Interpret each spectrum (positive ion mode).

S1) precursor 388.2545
over 33%	89.0599 [C4H9O2+] 133.0860 [C6H13O3+]
8 to 33%	371.2279 [C16H35O9+ (loss of NH3)] 177.1124 [C8H17O4+]
ID: Tentatively Octaethylene glycol, OCCOCCOCCOCCOCCOCCOCCOCCO (C16H34O9, [M+NH4]+). Likely class: Organooxygen compounds. Elutes at 3.6 min.
Ranked candidates for C16H34O9 [M+NH4]+: Octaethylene glycol, OCCOCCOCCOCCOCCOCCOCCOCCO (0.59); something else (0.41)

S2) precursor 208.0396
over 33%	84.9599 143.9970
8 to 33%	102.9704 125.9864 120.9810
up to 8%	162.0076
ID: Reads as calcium adduct ion (CaC7H10N3O2+). Elutes at 3.2 min.

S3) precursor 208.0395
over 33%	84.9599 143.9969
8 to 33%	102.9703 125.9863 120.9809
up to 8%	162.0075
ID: Reads as calcium adduct ion (CaC7H10N3O2+). Elutes at 3.7 min.

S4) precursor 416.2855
over 33%	89.0598 [C4H9O2+] 133.0860 [C6H13O3+] 371.2279 [C16H35O9+ (loss of C2H7N)]
8 to 33%	177.1123 [C8H17O4+] 416.2861 [C18H42NO9+ precursor]
up to 8%	283.1753 [C12H27O7+] 327.2020 [C14H31O8+ (loss of C4H11NO)] 221.1384 [C10H21O5+]
ID: Likely formula C18H38O9 ([M+NH4]+, ion C18H42NO9+). Likely class: Organooxygen compounds. Elutes at 3.6 min.
Ranked candidates for C18H38O9 [M+NH4]+: 3,6,9,12,15,18,21,24-octaoxahexacosan-1-ol, CCOCCOCCOCCOCCOCCOCCOCCOCCO (0.41); something else (0.59)

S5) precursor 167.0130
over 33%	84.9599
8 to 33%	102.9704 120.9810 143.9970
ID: Likely inorganic or metal-containing ion. Elutes at 3.0 min.

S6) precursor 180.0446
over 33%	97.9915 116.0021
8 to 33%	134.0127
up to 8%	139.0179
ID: Reads as calcium adduct ion (CaC6H10N3O+). Elutes at 3.1 min.

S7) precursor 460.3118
over 33%	89.0599 [C4H9O2+] 133.0861 [C6H13O3+] 415.2544 [C18H39O10+ (loss of C2H7N)] 177.1124 [C8H17O4+]
8 to 33%	460.3121 [C20H46NO10+ precursor]
up to 8%	87.0443 [C4H7O2+] 327.2020 [C14H31O8+] 371.2278 [C16H35O9+ (loss of C4H11NO)] 221.1380 [C10H21O5+]
ID: Tentatively PEG-10EO, CCOCCOCCOCCOCCOCCOCCOCCOCCOCCO (C20H42O10, [M+NH4]+). Elutes at 3.9 min.
Ranked candidates for C20H42O10 [M+NH4]+: PEG-10EO, CCOCCOCCOCCOCCOCCOCCOCCOCCOCCO (0.55); something else (0.45)

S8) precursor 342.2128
over 33%	297.1549 [C12H25O8+ (loss of C2H7N)] 103.0392 [C4H7O3+] 89.0599 [C4H9O2+] 133.0862 [C6H13O3+]
8 to 33%	131.0705 [C6H11O3+] 177.1124 [C8H17O4+] 87.0443 [C4H7O2+] 269.1600 [C11H25O7+ (loss of C3H7NO)] 175.0970 [C8H15O4+] 147.0655 [C6H11O4+] 342.2132 [C14H32NO8+ precursor] 251.1498 [C11H23O6+ (loss of C3H9NO2)] 163.0972 [C7H15O4+] 191.0918
ID: Tentatively CCOC(=O)COCCOCCOCCOCCOCCO or a related isomer (C14H28O8, [M+NH4]+). Elutes at 3.0 min.
Ranked candidates for C14H28O8 [M+NH4]+: CCOC(=O)COCCOCCOCCOCCOCCO (0.42); something else (0.58)

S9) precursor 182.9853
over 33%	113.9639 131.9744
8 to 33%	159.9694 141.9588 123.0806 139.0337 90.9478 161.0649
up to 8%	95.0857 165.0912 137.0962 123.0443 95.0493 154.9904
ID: Reads as iron adduct ion (FeC5H7N2O2+). A better scan would help confirm this. Elutes at 3.3 min.

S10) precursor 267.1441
over 33%	89.0599 [C4H9O2+] 98.9844 133.0860 [C6H13O3+]
8 to 33%	239.1490 [C10H23O6+ (loss of CO)] 249.1841 179.1053 209.0790 109.1013 [C8H13+] 105.0701 [C8H9+] 177.1124 [C8H17O4+ (loss of C3H6O3)] 267.1468 [C11H23O7+ precursor] 81.0704 [C6H9+] 220.9083 123.1172 [C9H15+]
ID: Likely formula C11H22O7 ([M+H]+, ion C11H23O7+). Likely class: Carboxylic acids and derivatives. A better scan would help confirm this. Elutes at 3.3 min.
Ranked candidates for C11H22O7 [M+H]+: COC(=O)COCCOCCOCCOCCO (0.33); something else (0.67)

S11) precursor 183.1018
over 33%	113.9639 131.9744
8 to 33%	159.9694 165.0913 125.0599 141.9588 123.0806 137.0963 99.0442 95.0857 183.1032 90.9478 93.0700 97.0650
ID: Likely formula C10H14O3 ([M+H]+, ion C10H15O3+). Much of the strong signal is not assigned to this ion. Elutes at 3.2 min.

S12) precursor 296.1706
over 33%	103.0390 [C4H7O3+] 89.0598 [C4H9O2+] 87.0442 [C4H7O2+]
8 to 33%	131.0704 [C6H11O3+] 279.1437 [C12H23O7+ (loss of NH3)] 133.0858 [C6H13O3+] 269.1601 [C11H25O7+ (loss of HCN)] 296.1729 [C12H26NO7+ precursor] 175.0962 [C8H15O4+] 177.1128 [C8H17O4+] 191.0917 [C8H15O5+] 147.0653 [C6H11O4+]
up to 8%	251.1492 [C11H23O6+ (loss of CH3NO)] 103.0755 [C5H11O2+]
ID: Tentatively 1,4,7,10,13,16-hexaoxacyclooctadecan-2-one, O=C1COCCOCCOCCOCCOCCO1 (C12H22O7, [M+NH4]+). Elutes at 3.7 min.
Ranked candidates for C12H22O7 [M+NH4]+: 1,4,7,10,13,16-hexaoxacyclooctadecan-2-one, O=C1COCCOCCOCCOCCOCCO1 (0.66); something else (0.34)

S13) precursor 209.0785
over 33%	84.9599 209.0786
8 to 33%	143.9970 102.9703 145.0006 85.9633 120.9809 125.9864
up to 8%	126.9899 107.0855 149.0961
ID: Ion formula C9H14NaO4+; adduct and structure open. Another ion of the same compound would help confirm this. Much of the strong signal is not assigned to this ion. Elutes at 4.0 min.

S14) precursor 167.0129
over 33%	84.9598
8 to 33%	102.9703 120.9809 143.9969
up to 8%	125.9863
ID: Likely inorganic or metal-containing ion. Elutes at 3.7 min.

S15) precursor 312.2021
over 33%	239.1495 [C10H23O6+ (loss of C3H7NO)] 89.0598 [C4H9O2+] 312.2020 [C13H30NO7+ precursor] 133.0861 [C6H13O3+]
8 to 33%	267.1440 [C11H23O7+ (loss of C2H7N)] 288.9290 98.9845
up to 8%	87.0440 [C4H7O2+] 110.9474
ID: Best ion formula, uncertain: C13H30NO7+. Elutes at 3.3 min.
Ranked candidates for C13H26O7 [M+NH4]+: O=CCCOCCOCCOCCOCCOCCO (in silico) (0.11); something else (0.89)

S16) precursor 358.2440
over 33%	103.0755 [C5H11O2+ from *CCOCCOC] 89.0598 [C4H9O2+] 133.0860 [C6H13O3+] 147.1017 [C7H15O3+ from *CCOCCOCCOC] 341.2175 [C15H33O8+ (loss of NH3)]
8 to 33%	177.1122 [C8H17O4+]
ID: Likely COCCOCCOCCOCCOCCOCCOCCO (C15H32O8, [M+NH4]+). Likely class: Organooxygen compounds. Elutes at 4.0 min.
Ranked candidates for C15H32O8 [M+NH4]+: COCCOCCOCCOCCOCCOCCOCCO (0.76); something else (0.24)

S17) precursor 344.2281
over 33%	89.0599 [C4H9O2+ from *CCOCCO] 283.1755 [C12H27O7+ from *OCCOCCOCCOCCOCCOCCO] 133.0861 [C6H13O3+ from *CCOCCOCCO]
8 to 33%	177.1125 [C8H17O4+ from *CCOCCOCCOCCO] 87.0443 [C4H7O2+] 175.0975 [C8H15O4+]
up to 8%	195.1233 [C8H19O5+ from *OCCOCCOCCOCCO] 239.1490 [C10H23O6+ from *OCCOCCOCCOCCOCCO] 131.0711 [C6H11O3+]
ID: Likely heptaethylene glycol, OCCOCCOCCOCCOCCOCCOCCO (C14H30O8, [M+NH4]+). Likely class: Organooxygen compounds. Elutes at 2.9 min.
Ranked candidates for C14H30O8 [M+NH4]+: heptaethylene glycol, OCCOCCOCCOCCOCCOCCOCCO (0.79); something else (0.21)

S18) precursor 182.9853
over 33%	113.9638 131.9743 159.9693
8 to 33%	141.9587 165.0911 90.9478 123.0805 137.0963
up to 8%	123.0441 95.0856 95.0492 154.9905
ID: Likely inorganic or metal-containing ion. A better scan would help confirm this. Elutes at 4.0 min.

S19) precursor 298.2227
over 33%	195.1229 [C8H19O5+] 89.0599 [C4H9O2+]
8 to 33%	133.0861 [C6H13O3+] 87.0442 [C4H7O2+] 253.1647 [C11H25O6+ (loss of C2H7N)] 257.0115
up to 8%	177.1123 103.0756 [C5H11O2+] 250.9386 107.0705 [C4H11O3+] 232.9285 151.0970 [C6H15O4+] 275.0215
ID: Best ion formula, uncertain: C13H32NO6+. Elutes at 3.3 min.

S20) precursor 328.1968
over 33%	89.0598 [C4H9O2+] 133.0860 [C6H13O3+] 283.1754 [C12H27O7+ (loss of CH3NO)]
8 to 33%	177.1123 [C8H17O4+] 311.1704 [C13H27O8+ (loss of NH3)]
up to 8%	205.1074 239.1491 [C10H23O6+ (loss of C3H7NO2)]
ID: Tentatively O=COCCOCCOCCOCCOCCOCCO (C13H26O8, [M+NH4]+). Likely class: Carboxylic acids and derivatives. Elutes at 3.7 min.
Ranked candidates for C13H26O8 [M+NH4]+: O=COCCOCCOCCOCCOCCOCCO (0.65); something else (0.35)

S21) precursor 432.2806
over 33%	89.0598 [C4H9O2+ from *CCOCCO] 133.0860 [C6H13O3+ from *CCOCCOCCO]
8 to 33%	177.1123 [C8H17O4+ from *CCOCCOCCOCCO] 415.2541 [C18H39O10+ (loss of NH3)]
up to 8%	87.0442 [C4H7O2+]
ID: Likely Nonaethylene glycol, OCCOCCOCCOCCOCCOCCOCCOCCOCCO (C18H38O10, [M+NH4]+). Likely class: Organooxygen compounds. Elutes at 3.8 min.
Ranked candidates for C18H38O10 [M+NH4]+: Nonaethylene glycol, OCCOCCOCCOCCOCCOCCOCCOCCOCCO (0.72); something else (0.28)

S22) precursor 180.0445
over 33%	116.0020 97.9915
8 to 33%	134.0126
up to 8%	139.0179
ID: Reads as calcium adduct ion (CaC6H10N3O+). Elutes at 3.8 min.

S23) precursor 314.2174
over 33%	103.0754 [C5H11O2+ from *CCOCCOC] 89.0598 [C4H9O2+] 297.1910 [C13H29O7+ (loss of NH3)] 133.0860 [C6H13O3+]
8 to 33%	147.1017 [C7H15O3+ from *CCOCCOCCOC] 177.1122
ID: Likely hexaethylene glycol monomethyl ether, COCCOCCOCCOCCOCCOCCO (C13H28O7, [M+NH4]+). Likely class: Organooxygen compounds. Elutes at 3.7 min.
Ranked candidates for C13H28O7 [M+NH4]+: hexaethylene glycol monomethyl ether, COCCOCCOCCOCCOCCOCCO (0.80); something else (0.20)

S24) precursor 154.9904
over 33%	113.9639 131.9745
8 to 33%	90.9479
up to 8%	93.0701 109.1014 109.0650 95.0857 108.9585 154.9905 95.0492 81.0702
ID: Reads as iron adduct ion (FeC4H7N2O+). Elutes at 3.4 min.

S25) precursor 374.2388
over 33%	87.0442 [C4H7O2+]
8 to 33%	131.0705 [C6H11O3+] 89.0598 [C4H9O2+] 219.1231 133.0861 [C6H13O3+] 175.0967 [C8H15O4+]
up to 8%	307.1749 [C14H27O7+ (loss of CH9NO2)] 239.1497 [C10H23O6+] 177.1124 [C8H17O4+] 113.0597 [C6H9O2+]
ID: Best ion formula, uncertain: C15H36NO9+. Elutes at 3.5 min.
Ranked candidates for C15H32O9 [M+NH4]+: COC(O)COCCOCCOCCOCCOCCOCCO (0.41); something else (0.59)

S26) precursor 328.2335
over 33%	283.1757 [C12H27O7+ (loss of C2H7N)] 89.0599 [C4H9O2+] 133.0861 [C6H13O3+]
8 to 33%	177.1124 [C8H17O4+]
up to 8%	328.2332 [C14H34NO7+ precursor] 195.1230 [C8H19O5+] 239.1495 [C10H23O6+ (loss of C4H11NO)]
ID: Tentatively CCOCCOCCOCCOCCOCCOCCO (C14H30O7, [M+NH4]+). Likely class: Organooxygen compounds. Elutes at 2.9 min.
Ranked candidates for C14H30O7 [M+NH4]+: CCOCCOCCOCCOCCOCCOCCO (0.63); something else (0.37)

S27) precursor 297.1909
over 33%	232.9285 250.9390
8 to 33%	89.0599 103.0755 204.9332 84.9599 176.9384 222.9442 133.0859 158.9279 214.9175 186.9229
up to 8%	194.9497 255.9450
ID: Likely formula C13H28O7 ([M+H]+, ion C13H29O7+). Much of the strong signal is not assigned to this ion. Elutes at 3.7 min.

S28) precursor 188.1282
over 33%	170.1176 [C9H16NO2+ (loss of H2O)] 125.0962 [C8H13O+ (loss of CH5NO2)]
8 to 33%	107.0856 [C8H11+ (loss of CH7NO3)] 135.0805 [C9H11O+ (loss of 2 H2O + NH3)] 97.1013 [C7H13+ (loss of C2H5NO3)] 153.0911 [C9H13O2+ (loss of H2O + NH3)] 142.1228 [C8H16NO+ (loss of CH2O2)] 124.1122 [C8H14N+ (loss of CH2O2 + H2O)] 83.0857 [C6H11+]
up to 8%	79.0545 [C6H7+] 152.1070 [C9H14NO+ (loss of 2 H2O)] 93.0700 [C7H9+ (loss of C2H9NO3)] 171.1017 [C9H15O3+ (loss of NH3)]
ID: Tentatively 9-amino-9-oxononanoic acid, NC(=O)CCCCCCCC(=O)O (C9H17NO3, [M+H]+). Likely class: Fatty Acyls. Elutes at 4.1 min.
Ranked candidates for C9H17NO3 [M+H]+: 9-amino-9-oxononanoic acid, NC(=O)CCCCCCCC(=O)O (0.53); 8-amino-7-oxononanoic acid, CC(N)C(=O)CCCCCC(=O)O (0.07); 8-amino-2-methyl-8-oxooctanoic acid, CC(CCCCCC(N)=O)C(=O)O (0.05); something else (0.35)

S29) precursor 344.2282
over 33%	89.0598 [C4H9O2+] 133.0860 [C6H13O3+] 327.2017 [C14H31O8+ (loss of NH3)]
8 to 33%	177.1123 [C8H17O4+]
ID: Tentatively heptaethylene glycol, OCCOCCOCCOCCOCCOCCOCCO (C14H30O8, [M+NH4]+). Likely class: Organooxygen compounds. Elutes at 3.3 min.
Ranked candidates for C14H30O8 [M+NH4]+: heptaethylene glycol, OCCOCCOCCOCCOCCOCCOCCO (0.56); something else (0.44)

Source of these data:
Source given for the study: environmental samples
Mass spectrometer: Q Exactive
Material: aerosol filter extract
Project: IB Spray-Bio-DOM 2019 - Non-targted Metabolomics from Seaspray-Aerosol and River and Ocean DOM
